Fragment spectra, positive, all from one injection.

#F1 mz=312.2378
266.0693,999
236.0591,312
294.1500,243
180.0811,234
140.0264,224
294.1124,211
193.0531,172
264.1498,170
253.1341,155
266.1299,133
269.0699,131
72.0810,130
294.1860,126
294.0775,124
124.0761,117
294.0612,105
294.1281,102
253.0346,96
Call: Best ion formula, uncertain: C14H34NO6+. This ion alone may not settle the call. It comes off at 14.2 min.

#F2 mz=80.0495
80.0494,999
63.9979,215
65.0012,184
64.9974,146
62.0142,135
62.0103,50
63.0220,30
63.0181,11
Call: Best ion formula, uncertain: C5H6N+. It comes off at 14.3 min.

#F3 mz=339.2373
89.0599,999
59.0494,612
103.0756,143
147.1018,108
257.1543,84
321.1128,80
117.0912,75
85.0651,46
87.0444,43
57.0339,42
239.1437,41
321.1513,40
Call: Ion C16H35O7+, likely [M+H]+ of C16H34O7; structure open. Likely class: Organooxygen compounds. It comes off at 14.5 min.
Peak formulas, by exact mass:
- 147.1018 = C7H15O3+
- 117.0912 = C6H13O2+
- 103.0756 = C5H11O2+
- 89.0599 = C4H9O2+
- 87.0444 = C4H7O2+
- 85.0651 = C5H9O+
- 59.0494 = C3H7O+
- 57.0339 = C3H5O+

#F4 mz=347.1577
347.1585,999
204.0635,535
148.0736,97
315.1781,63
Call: Best ion formula, uncertain: C16H24N2NaO5+. It comes off at 14.3 min.
Peak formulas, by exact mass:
- 347.1585 = precursor
- 204.0635 = C9H11NNaO3+
- 148.0736 = C7H11NNaO+

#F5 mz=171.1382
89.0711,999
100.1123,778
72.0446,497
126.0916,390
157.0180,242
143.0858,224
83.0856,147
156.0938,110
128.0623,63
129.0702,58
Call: Ion C10H19O2+, likely [M+H]+ of C10H18O2; structure open. It comes off at 14.6 min.

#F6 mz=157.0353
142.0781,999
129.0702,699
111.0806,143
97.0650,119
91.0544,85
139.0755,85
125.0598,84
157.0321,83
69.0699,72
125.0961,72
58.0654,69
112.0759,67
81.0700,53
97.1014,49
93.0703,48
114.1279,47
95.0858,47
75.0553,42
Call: Best ion formula, uncertain: C4H13O2S2+. This ion alone may not settle the call. It comes off at 14.5 min.

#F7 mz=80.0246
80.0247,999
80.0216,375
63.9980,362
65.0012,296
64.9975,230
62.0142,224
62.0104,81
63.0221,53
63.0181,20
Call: Composition C2H7OS+; not identified further. The selected precursor is its M+1 isotope peak. It comes off at 14.4 min.

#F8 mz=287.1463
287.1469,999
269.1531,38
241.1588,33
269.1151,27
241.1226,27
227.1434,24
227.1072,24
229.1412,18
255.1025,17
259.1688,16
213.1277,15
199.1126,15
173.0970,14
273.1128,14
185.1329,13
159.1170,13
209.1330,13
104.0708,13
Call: Small ions: 159.1170 C12H15+, 104.0708 C4H10NO2+. Formula: undetermined. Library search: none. It comes off at 14.6 min.

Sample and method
MS platform: Q Exactive HF
Method: LC-HRMS Q Exactive HF, positive mode
Material: river surface water
Extract: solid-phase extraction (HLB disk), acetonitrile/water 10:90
Setting: river, Luxembourg monitoring
Data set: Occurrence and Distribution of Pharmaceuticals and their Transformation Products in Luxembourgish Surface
